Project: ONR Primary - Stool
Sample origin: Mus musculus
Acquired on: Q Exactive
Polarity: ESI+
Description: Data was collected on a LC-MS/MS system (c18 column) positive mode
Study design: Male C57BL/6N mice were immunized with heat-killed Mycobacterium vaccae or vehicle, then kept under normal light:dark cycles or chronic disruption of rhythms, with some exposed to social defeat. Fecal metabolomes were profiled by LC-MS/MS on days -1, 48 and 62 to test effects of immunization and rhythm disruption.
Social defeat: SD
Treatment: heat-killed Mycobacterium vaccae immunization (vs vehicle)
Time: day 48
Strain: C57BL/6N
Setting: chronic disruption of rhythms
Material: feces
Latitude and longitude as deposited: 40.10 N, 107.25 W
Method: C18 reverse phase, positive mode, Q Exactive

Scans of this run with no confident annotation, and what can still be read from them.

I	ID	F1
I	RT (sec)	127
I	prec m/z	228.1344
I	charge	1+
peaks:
69.0701 / 43 = C5H9+
70.0655 / 176 = C4H8N+
86.0965 / 1000 = C5H12N+
138.0914 / 51 = C8H12NO+ loss of C2H6N2O2
155.1174 / 124 = C8H15N2O+ loss of C2H3NO2
183.1126 / 163 = C9H15N2O2+ loss of CH3NO
200.1392 / 85 = C9H18N3O2+ loss of CO
Annotation: Tentative composition C10H18N3O3+. This ion alone may not settle the call.

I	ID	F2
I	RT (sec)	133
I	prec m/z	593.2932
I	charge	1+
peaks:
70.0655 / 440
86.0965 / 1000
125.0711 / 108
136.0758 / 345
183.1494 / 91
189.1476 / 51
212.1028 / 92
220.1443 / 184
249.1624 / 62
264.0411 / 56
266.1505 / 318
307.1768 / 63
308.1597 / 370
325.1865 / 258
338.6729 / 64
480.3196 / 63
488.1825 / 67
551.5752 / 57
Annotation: By mass alone: 136.0758 C8H10NO+, 125.0711 C6H9N2O+, 86.0965 C5H12N+, 70.0655 C4H8N+. Possible markers: 136.0758 (tyrosine immonium), 86.0965 (leucine or isoleucine immonium), 70.0655 (proline immonium).

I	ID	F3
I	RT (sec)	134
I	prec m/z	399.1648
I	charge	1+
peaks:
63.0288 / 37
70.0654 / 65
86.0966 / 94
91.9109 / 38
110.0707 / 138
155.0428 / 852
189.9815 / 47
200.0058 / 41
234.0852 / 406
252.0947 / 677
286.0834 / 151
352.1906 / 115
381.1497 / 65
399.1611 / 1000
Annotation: By mass alone: 110.0707 C5H8N3+, 86.0966 C5H12N+, 70.0654 C4H8N+. Possible markers: 110.0707 (histidine immonium).

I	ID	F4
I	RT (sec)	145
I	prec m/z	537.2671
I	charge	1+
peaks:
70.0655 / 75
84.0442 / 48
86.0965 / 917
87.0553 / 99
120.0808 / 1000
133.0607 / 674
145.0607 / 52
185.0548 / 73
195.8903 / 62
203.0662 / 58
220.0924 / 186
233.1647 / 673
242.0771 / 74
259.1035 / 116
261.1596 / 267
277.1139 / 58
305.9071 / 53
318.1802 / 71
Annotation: By mass alone: 145.0607 C5H9N2O3+, 120.0808 C8H10N+, 87.0553 C3H7N2O+, 86.0965 C5H12N+, 70.0655 C4H8N+. Possible markers: 120.0808 (phenylalanine immonium), 86.0965 (leucine or isoleucine immonium).

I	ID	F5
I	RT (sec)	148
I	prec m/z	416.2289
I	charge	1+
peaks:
86.0966 / 343 = C5H12N+
110.0713 / 1000 = C5H8N3+
120.0809 / 165 = C8H10N+
212.1188 / 104 = C13H14N3+
257.1397 / 273 = C14H17N4O+
285.1339 / 274 = C15H17N4O2+
416.2287 / 86 = C21H30N5O4+ (precursor)
Annotation: [M+H]+ of C21H29N5O4; a weak lead is CC(C)CC(NC(=O)C(N)Cc1cnc[nH]1)C(=O)NC(Cc1ccccc1)C(=O)O or something close to it.

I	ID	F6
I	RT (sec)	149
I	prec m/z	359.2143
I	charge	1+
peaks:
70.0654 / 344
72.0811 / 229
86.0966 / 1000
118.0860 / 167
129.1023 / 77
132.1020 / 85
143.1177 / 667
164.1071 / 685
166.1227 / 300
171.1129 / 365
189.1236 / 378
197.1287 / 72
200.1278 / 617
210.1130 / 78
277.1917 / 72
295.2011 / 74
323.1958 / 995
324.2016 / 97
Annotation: By mass alone: 166.1227 C10H16NO+, 164.1071 C10H14NO+, 143.1177 C7H15N2O+, 132.1020 C6H14NO2+, 129.1023 C6H13N2O+, 118.0860 C5H12NO2+, 86.0966 C5H12N+, 72.0811 C4H10N+, 70.0654 C4H8N+. Possible markers: 86.0966 (leucine or isoleucine immonium), 70.0654 (proline immonium).

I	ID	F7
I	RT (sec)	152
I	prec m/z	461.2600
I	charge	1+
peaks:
72.0810 / 264 = C4H10N+
74.0603 / 1000 = C3H8NO+
84.0448 / 186 = C4H6NO+
86.0965 / 839 = C5H12N+
102.0551 / 208 = C4H8NO2+
118.0862 / 251 = C5H12NO2+
173.1285 / 286 = C8H17N2O2+
183.1140 / 63
197.1280 / 263 = C10H17N2O2+
201.1230 / 241 = C9H17N2O3+
215.1391 / 546 = C10H19N2O3+
219.1343 / 859 = C9H19N2O4+
225.1234 / 111 = C11H17N2O3+
229.1173 / 163 = C10H17N2O4+
243.1328 / 236
263.1726 / 64
326.1721 / 185
425.2363 / 94
Annotation: Likely formula C20H36N4O8 ([M+H]+, ion C20H37N4O8+). This scan alone may not settle the call.

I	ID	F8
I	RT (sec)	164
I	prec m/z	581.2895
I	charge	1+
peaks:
70.0655 / 167 = C4H8N+
86.0965 / 1000 = C5H12N+
120.0810 / 252 = C8H10N+
121.0836 / 82
129.1021 / 79 = C6H13N2O+
199.1806 / 290 = C11H23N2O+
222.1226 / 142
268.1266 / 90 = C10H19N3NaO4+
335.2051 / 447
363.2003 / 190
381.2108 / 391
420.2600 / 90
464.2464 / 86 = C20H35N5NaO6+
482.2598 / 307
493.2293 / 73 = C23H33N4O8+ loss of CH9N2NaO
510.2523 / 244 = C21H37N5NaO8+ loss of C3H5NO
564.2661 / 67 = C24H39N5NaO9+ loss of NH3
581.2959 / 492 = C24H42N6NaO9+ (precursor)
Annotation: Tentative composition C24H42N6NaO9+. This scan alone may not settle the call.

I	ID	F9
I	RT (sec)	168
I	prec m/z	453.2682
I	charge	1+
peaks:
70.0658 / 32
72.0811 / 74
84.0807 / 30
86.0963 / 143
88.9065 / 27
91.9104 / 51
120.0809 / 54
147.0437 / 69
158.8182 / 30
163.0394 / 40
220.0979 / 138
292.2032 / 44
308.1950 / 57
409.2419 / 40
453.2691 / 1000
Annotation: By mass alone: 120.0809 C8H10N+, 86.0963 C5H12N+, 84.0807 C5H10N+, 72.0811 C4H10N+. Possible markers: 120.0809 (phenylalanine immonium), 86.0963 (leucine or isoleucine immonium), 84.0807 (lysine or pipecolate immonium).

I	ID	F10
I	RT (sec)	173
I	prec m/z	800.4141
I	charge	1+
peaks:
70.0654 / 504 = C4H8N+
84.0446 / 484 = C4H6NO+
86.0966 / 99 = C5H12N+
101.0710 / 1000 = C4H9N2O+
115.0864 / 101 = C5H11N2O+
129.0663 / 69 = C5H9N2O2+
131.8476 / 60
155.8349 / 49
157.0974 / 280 = C7H13N2O2+
173.0958 / 55 = C12H13O+
185.0920 / 86 = C8H13N2O3+
197.1294 / 73
212.8240 / 59
226.1186 / 110 = C10H16N3O3+
242.1516 / 66
328.0397 / 60
371.1918 / 59
405.7688 / 55
Annotation: Tentative composition C34H58N9O13+.

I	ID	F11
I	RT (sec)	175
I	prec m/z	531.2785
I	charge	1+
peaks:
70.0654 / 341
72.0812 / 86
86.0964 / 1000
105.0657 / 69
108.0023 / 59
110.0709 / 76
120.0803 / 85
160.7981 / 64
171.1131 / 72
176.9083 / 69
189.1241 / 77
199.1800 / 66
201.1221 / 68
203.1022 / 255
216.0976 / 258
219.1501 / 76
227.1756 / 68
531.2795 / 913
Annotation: By mass alone: 171.1131 C8H15N2O2+, 120.0803 C8H10N+, 110.0709 C5H8N3+, 105.0657 C3H9N2O2+, 86.0964 C5H12N+, 72.0812 C4H10N+, 70.0654 C4H8N+. Possible markers: 86.0964 (leucine or isoleucine immonium), 70.0654 (proline immonium).

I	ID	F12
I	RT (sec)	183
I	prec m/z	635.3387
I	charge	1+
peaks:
70.0654 / 568 = C4H8N+
72.0809 / 126 = C4H10N+
86.0965 / 1000 = C5H12N+
87.0554 / 76 = C3H7N2O+
120.0808 / 315 = C8H10N+
133.0609 / 404 = C4H9N2O3+
136.0752 / 67 = C8H10NO+
169.1334 / 372 = C9H17N2O+
170.1368 / 148
197.1281 / 163 = C10H17N2O2+
198.1312 / 132
199.1803 / 489 = C11H23N2O+
227.1751 / 328 = C12H23N2O2+
231.1125 / 124 = C13H15N2O2+
249.1242 / 78 = C13H17N2O3+
280.1297 / 68 = C13H18N3O4+
305.1497 / 167
356.2175 / 81 = C17H30N3O5+
Annotation: Likely formula C30H46N6O9 ([M+H]+, ion C30H47N6O9+).

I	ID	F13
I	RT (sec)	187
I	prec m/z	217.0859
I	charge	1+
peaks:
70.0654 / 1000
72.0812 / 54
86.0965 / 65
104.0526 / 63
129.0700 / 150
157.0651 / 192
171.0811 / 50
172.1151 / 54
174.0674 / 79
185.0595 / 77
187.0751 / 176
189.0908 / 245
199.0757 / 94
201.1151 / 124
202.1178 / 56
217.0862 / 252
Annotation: Neutral losses: CO to 189.0908, CH2O to 187.0751, C2H4O2 to 157.0651. By mass alone: 129.0700 C10H9+, 86.0965 C5H12N+, 72.0812 C4H10N+, 70.0654 C4H8N+. Possible markers: 70.0654 (proline immonium).

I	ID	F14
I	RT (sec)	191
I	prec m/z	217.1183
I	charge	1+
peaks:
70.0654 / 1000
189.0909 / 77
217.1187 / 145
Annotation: By mass alone: 70.0654 C4H8N+. Possible markers: 70.0654 (proline immonium). Ranked ion formulas (unconfirmed): C9H17N2O4+ (45% of fragment height).

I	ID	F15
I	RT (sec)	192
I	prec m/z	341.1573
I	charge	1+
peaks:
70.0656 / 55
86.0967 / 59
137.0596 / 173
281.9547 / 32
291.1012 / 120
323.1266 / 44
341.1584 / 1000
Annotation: By mass alone: 86.0967 C5H12N+, 70.0656 C4H8N+. Possible markers: 86.0967 (leucine or isoleucine immonium), 70.0656 (proline immonium).

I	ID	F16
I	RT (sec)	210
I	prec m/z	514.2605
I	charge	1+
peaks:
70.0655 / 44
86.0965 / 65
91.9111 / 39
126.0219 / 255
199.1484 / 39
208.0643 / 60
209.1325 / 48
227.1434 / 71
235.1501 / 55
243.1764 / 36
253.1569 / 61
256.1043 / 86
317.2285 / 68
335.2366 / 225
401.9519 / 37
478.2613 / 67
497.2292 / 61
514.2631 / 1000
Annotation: By mass alone: 86.0965 C5H12N+, 70.0655 C4H8N+. Possible markers: 86.0965 (leucine or isoleucine immonium), 70.0655 (proline immonium).

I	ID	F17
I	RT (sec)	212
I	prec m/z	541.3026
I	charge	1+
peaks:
52.9906 / 50
61.9859 / 62
72.0811 / 363 = C4H10N+
86.0965 / 143 = C5H12N+
117.0441 / 59 = C7H5N2+
120.0810 / 698 = C8H10N+
132.1024 / 62 = C6H14NO2+
136.0758 / 1000 = C8H10NO+
171.8562 / 65
219.1499 / 288 = C13H19N2O+
224.7909 / 65
295.1655 / 277 = C15H23N2O4+
311.1371 / 83
529.0337 / 73
Annotation: Likely formula C29H40N4O6 ([M+H]+, ion C29H41N4O6+).
Structure candidates for C29H40N4O6 [M+H]+, most likely first: 12% CCC(C)C(NC(=O)C(Cc1ccc(O)cc1)NC(=O)C(Cc1ccccc1)NC(=O)C(N)C(C)C)C(=O)O (in silico) | 88% not listed

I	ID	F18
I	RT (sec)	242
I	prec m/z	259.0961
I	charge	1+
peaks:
59.0076 / 56
80.0228 / 60
91.9134 / 81
107.0490 / 130 = C7H7O+
119.1612 / 73
121.0648 / 161 = C8H9O+
123.0434 / 74 = C7H7O2+
131.0491 / 89 = C9H7O+
135.0435 / 149 = C8H7O2+
149.0595 / 357 = C9H9O2+
150.0677 / 239 = C9H10O2+•
213.0911 / 153 = C14H13O2+ loss of CH2O2
213.1636 / 78
241.0859 / 83 = C15H13O3+ loss of H2O
259.0966 / 1000 = C15H15O4+ (precursor)
Annotation: [M+H]+ of C15H14O4; a weak lead is Rhapontigenin, COc1ccc(C=Cc2cc(O)cc(O)c2)cc1O or something close to it. Likely class: Stilbenes.
Structure candidates for C15H14O4 [M+H]+, most likely first: 21% Rhapontigenin, COc1ccc(C=Cc2cc(O)cc(O)c2)cc1O | 11% Cc1c(O)cc(C=Cc2ccc(O)c(O)c2)cc1O (in silico) | 4% COc1ccc(C=Cc2cc(O)cc(O)c2)c(O)c1 | 64% not listed

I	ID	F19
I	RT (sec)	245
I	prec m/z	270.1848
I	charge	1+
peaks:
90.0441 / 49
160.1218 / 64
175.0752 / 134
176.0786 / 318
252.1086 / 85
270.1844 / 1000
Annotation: Tentative composition C18H24NO+. This ion alone may not settle the call.

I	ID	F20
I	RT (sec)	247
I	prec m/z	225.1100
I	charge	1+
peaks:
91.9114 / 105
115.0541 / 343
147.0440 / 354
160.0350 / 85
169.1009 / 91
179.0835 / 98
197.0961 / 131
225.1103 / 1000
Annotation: No confident match or formula.

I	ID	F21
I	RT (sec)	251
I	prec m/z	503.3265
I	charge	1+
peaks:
72.0810 / 52 = C4H10N+
86.0965 / 1000 = C5H12N+
104.0528 / 168 = C4H10NS+
107.0854 / 42 = C8H11+
116.8679 / 46
146.1172 / 438 = C7H16NO2+
172.1150 / 280 = C9H18NS+
201.1250 / 44
217.1369 / 868 = C10H21N2OS+
245.1318 / 614
259.2012 / 394 = C13H27N2O3+
358.2165 / 61 = C17H32N3O3S+
Annotation: Tentative composition C24H47N4O5S+.

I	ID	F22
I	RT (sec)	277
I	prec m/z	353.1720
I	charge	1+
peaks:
145.1009 / 107 = C11H13+
147.1169 / 243 = C11H15+
159.1165 / 106 = C12H15+
171.1172 / 152 = C13H15+
197.1326 / 254 = C15H17+
199.1480 / 183 = C15H19+
209.1326 / 278 = C16H17+
225.1638 / 221 = C17H21+
227.1432 / 290 = C16H19O+
235.1477 / 218 = C18H19+
243.1379 / 1000 = C16H19O2+
253.1579 / 210 = C18H21O+
271.1687 / 183 = C18H23O2+ loss of C2H3NaO2
285.1846 / 103 = C19H25O2+ loss of CHNaO2
307.2412 / 796
317.2249 / 178
335.2365 / 615
353.1714 / 901 = C20H26NaO4+ (precursor)
Annotation: Tentative composition C20H26NaO4+.

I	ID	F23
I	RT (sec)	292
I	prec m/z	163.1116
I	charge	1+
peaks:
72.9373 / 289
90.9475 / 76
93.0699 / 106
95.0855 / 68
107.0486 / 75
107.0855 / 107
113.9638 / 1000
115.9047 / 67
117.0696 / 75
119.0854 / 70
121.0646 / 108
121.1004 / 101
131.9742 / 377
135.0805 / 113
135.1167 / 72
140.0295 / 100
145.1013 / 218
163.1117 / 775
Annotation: Tentative composition C11H15O+.

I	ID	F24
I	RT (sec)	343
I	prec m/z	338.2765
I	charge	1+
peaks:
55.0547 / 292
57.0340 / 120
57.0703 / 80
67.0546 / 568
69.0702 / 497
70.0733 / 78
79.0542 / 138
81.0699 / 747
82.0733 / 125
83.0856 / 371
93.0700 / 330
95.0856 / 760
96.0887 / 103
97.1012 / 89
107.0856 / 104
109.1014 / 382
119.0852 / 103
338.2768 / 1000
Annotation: Tentatively the lipid MG 18:2 (C21H38O4, [M+H-H2O]+). What was isolated is the M+1 isotope of that ion.

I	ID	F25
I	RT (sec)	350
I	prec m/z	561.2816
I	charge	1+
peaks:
67.0546 / 318 = C5H7+
69.0702 / 179 = C5H9+
81.0338 / 155 = C5H5O+
81.0700 / 665 = C6H9+
83.0857 / 68 = C6H11+
91.9141 / 70
93.0699 / 190 = C7H9+
95.0856 / 430 = C7H11+
98.9842 / 542 = H4O4P+
107.0857 / 92 = C8H11+
109.0287 / 173 = C6H5O2+
109.1013 / 304 = C8H13+
121.1010 / 192 = C9H13+
123.1169 / 70 = C9H15+
135.1172 / 76 = C10H15+
155.0103 / 1000 = C3H8O5P+
263.2363 / 158 = C18H31O+
337.2736 / 798 = C21H37O3+
Annotation: Tentatively the lipid LPI 18:2 (C27H49O12P, [M+H-2H2O]+).
